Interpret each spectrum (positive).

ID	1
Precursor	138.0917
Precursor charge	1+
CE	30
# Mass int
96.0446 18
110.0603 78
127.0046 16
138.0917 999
C8H12NO+; most likely C8H11NO as [M+H]+. No structure assigned. Estimated probability 0.90. RT 4.7 min.
Peak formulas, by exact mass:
  96.0446 = C5H6NO+ (C3H6 lost)
  110.0603 = C6H8NO+ (C2H4 lost)
  138.0917 = C8H12NO+ (precursor)
Structure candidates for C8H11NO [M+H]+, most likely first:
  o-phenetidine, CCOc1ccccc1N: 0.30
  p-phenetidine, CCOc1ccc(N)cc1: 0.07
  3-ethoxyaniline, CCOc1cccc(N)c1: 0.04
  something else: 0.59

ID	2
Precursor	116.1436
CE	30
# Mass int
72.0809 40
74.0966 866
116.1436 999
C7H18N+; most likely C7H17N as [M+H]+. No structure assigned. Likely class: Organonitrogen compounds. This scan alone may not settle the call. Estimated probability 0.89. RT 4.8 min.
Peak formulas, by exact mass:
  72.0809 = C4H10N+ (C3H8 lost)
  74.0966 = C4H12N+ (C3H6 lost)
  116.1436 = C7H18N+ (precursor)
Structure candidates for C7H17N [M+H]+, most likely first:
  Tuaminoheptane, CCCCCC(C)N: 0.29
  CCCN(CC)CC: 0.18
  N-methyl-N-propylpropan-1-amine, CCCN(C)CCC: 0.04
  N-methyl-N-propan-2-ylpropan-1-amine, CCCN(C)C(C)C: 0.04
  something else: 0.45

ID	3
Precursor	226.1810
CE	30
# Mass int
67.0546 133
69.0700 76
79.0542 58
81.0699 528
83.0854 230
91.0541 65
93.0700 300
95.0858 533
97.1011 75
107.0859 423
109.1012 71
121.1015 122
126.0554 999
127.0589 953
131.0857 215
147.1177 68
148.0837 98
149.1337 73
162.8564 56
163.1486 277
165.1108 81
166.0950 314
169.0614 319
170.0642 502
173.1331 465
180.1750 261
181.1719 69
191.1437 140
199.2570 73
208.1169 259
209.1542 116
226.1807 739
Best ion formula, uncertain: C13H24NO2+. Estimated probability 0.63. RT 4.8 min.
Peak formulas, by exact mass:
  67.0546 = C5H7+
  69.0700 = C5H9+
  79.0542 = C6H7+
  81.0699 = C6H9+
  83.0854 = C6H11+
  91.0541 = C7H7+
  93.0700 = C7H9+
  95.0858 = C7H11+
  97.1011 = C7H13+
  107.0859 = C8H11+
  109.1012 = C8H13+
  121.1015 = C9H13+
  126.0554 = C6H8NO2+
  131.0857 = C10H11+ (C3H13NO2 lost)
  147.1177 = C11H15+ (C2H9NO2 lost)
  149.1337 = C11H17+ (C2H7NO2 lost)
  163.1486 = C12H19+ (CH5NO2 lost)
  173.1331 = C13H17+ (2 H2O + NH3 lost)
  180.1750 = C12H22N+ (CH2O2 lost)
  191.1437 = C13H19O+ (H2O + NH3 lost)
  209.1542 = C13H21O2+ (NH3 lost)
  226.1807 = C13H24NO2+ (precursor)

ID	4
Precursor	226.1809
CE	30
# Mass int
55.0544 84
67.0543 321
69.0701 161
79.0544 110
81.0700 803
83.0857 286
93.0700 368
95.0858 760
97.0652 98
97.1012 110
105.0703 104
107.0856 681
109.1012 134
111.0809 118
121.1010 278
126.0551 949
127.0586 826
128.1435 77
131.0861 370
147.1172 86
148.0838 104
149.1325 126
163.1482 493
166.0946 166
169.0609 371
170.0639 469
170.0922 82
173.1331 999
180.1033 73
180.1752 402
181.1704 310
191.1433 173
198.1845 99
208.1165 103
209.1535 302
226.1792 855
Best ion formula, uncertain: C13H24NO2+. Estimated probability 0.63. RT 4.7 min.
Peak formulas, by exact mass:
  55.0544 = C4H7+
  67.0543 = C5H7+
  69.0701 = C5H9+
  79.0544 = C6H7+
  81.0700 = C6H9+
  83.0857 = C6H11+
  93.0700 = C7H9+
  95.0858 = C7H11+
  97.0652 = C6H9O+
  97.1012 = C7H13+
  105.0703 = C8H9+
  107.0856 = C8H11+
  109.1012 = C8H13+
  111.0809 = C7H11O+
  121.1010 = C9H13+
  126.0551 = C6H8NO2+
  128.1435 = C8H18N+ (C5H6O2 lost)
  131.0861 = C10H11+ (C3H13NO2 lost)
  147.1172 = C11H15+ (C2H9NO2 lost)
  149.1325 = C11H17+ (C2H7NO2 lost)
  163.1482 = C12H19+ (CH5NO2 lost)
  173.1331 = C13H17+ (2 H2O + NH3 lost)
  180.1752 = C12H22N+ (CH2O2 lost)
  191.1433 = C13H19O+ (H2O + NH3 lost)
  209.1535 = C13H21O2+ (NH3 lost)
  226.1792 = C13H24NO2+ (precursor)

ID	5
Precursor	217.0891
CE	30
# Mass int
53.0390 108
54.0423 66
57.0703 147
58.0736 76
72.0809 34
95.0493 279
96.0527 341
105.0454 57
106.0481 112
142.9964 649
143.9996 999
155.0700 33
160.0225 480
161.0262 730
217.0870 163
Reads as magnesium adduct ion (MgC4H16N3O4Na+). Estimated probability 0.55. RT 4.8 min.

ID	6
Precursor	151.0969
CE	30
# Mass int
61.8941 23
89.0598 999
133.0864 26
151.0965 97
C6H15O4+; most likely C6H14O4 as [M+H]+. No structure assigned. Estimated probability 0.84. RT 4.7 min.
Peak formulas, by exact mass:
  89.0598 = C4H9O2+ (C2H6O2 lost)
  151.0965 = C6H15O4+ (precursor)
Structure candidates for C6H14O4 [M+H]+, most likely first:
  Triethylene glycol, OCCOCCOCCO: 0.41
  something else: 0.59

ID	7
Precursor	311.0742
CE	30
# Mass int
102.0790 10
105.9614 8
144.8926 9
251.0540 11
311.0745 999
Best ion formula, uncertain: C12H16NaO8+. RT 4.8 min.

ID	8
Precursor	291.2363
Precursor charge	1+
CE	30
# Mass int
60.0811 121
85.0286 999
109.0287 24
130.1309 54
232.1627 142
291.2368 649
Neutral losses: C3H9N to 232.1627. Fragments with one fitting formula: 85.0286 C4H5O2+, 60.0811 C3H10N+. Possible markers: 85.0286 (the acylcarnitine marker). No confident formula. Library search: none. RT 4.7 min.

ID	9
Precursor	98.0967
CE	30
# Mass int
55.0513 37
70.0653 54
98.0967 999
The ion is C6H12N+. This scan alone may not settle the call. Estimated probability 0.95. RT 4.7 min.
Peak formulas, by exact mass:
  70.0653 = C4H8N+ (C2H4 lost)
  98.0967 = C6H12N+ (precursor)

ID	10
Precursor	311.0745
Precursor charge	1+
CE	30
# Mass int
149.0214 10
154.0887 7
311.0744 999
Best ion formula, uncertain: C12H16NaO8+. This scan alone may not settle the call. Estimated probability 0.76. RT 4.7 min.
Peak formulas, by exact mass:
  149.0214 = C6H6NaO3+
  311.0744 = C12H16NaO8+ (precursor)

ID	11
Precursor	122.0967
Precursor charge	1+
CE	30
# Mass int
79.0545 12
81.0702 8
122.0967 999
The ion is C8H12N+. This scan alone may not settle the call. Estimated probability 0.98. RT 4.8 min.
Peak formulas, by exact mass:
  79.0545 = C6H7+ (C2H5N lost)
  81.0702 = C6H9+ (C2H3N lost)
  122.0967 = C8H12N+ (precursor)

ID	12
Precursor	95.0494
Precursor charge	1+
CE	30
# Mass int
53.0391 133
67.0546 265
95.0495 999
C6H7O+; most likely C6H6O as [M+H]+. No structure assigned. Estimated probability 0.86. RT 4.7 min.
Peak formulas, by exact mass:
  53.0391 = C4H5+ (C2H2O lost)
  67.0546 = C5H7+ (CO lost)
  95.0495 = C6H7O+ (precursor)
Structure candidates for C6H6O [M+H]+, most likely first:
  Phenol, Oc1ccccc1: 0.41
  bicyclo[2.2.0]hex-5-en-2-one, O=C1CC2C=CC12: 0.04
  something else: 0.55

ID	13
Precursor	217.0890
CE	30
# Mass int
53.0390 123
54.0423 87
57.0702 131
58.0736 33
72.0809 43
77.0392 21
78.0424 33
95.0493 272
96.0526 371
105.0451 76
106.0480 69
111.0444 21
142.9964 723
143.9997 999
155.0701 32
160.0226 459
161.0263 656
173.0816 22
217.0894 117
Reads as magnesium adduct ion (MgC4H16N3O4Na+). Estimated probability 0.55. RT 4.7 min.

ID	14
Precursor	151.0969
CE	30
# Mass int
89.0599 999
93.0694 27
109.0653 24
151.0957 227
C6H15O4+; most likely C6H14O4 as [M+H]+. No structure assigned. Estimated probability 0.83. RT 4.8 min.
Peak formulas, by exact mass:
  89.0599 = C4H9O2+ (C2H6O2 lost)
  151.0957 = C6H15O4+ (precursor)
Structure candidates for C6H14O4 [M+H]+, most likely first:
  Triethylene glycol, OCCOCCOCCO: 0.41
  something else: 0.59

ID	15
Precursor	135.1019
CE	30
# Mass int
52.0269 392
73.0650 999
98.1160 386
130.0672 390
C6H15O3+; most likely C6H14O3 as [M+H]+. No structure assigned. Some main peaks are unassigned, so the spectrum may be mixed. RT 4.7 min.

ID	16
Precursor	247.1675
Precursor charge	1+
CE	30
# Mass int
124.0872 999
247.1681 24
The ion is C12H19N6+. This scan alone may not settle the call. Estimated probability 0.97. RT 4.7 min.
Peak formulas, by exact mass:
  124.0872 = C6H10N3+
  247.1681 = C12H19N6+ (precursor)

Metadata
Organism or sample type: Homo sapiens
Acquired on: Thermo Q Exactive Plus Orbitrap
Sample metadata: time: time point 2; method: HILIC, positive mode; material: jejunum lumen supernatant; factor: Time point 2
Dataset: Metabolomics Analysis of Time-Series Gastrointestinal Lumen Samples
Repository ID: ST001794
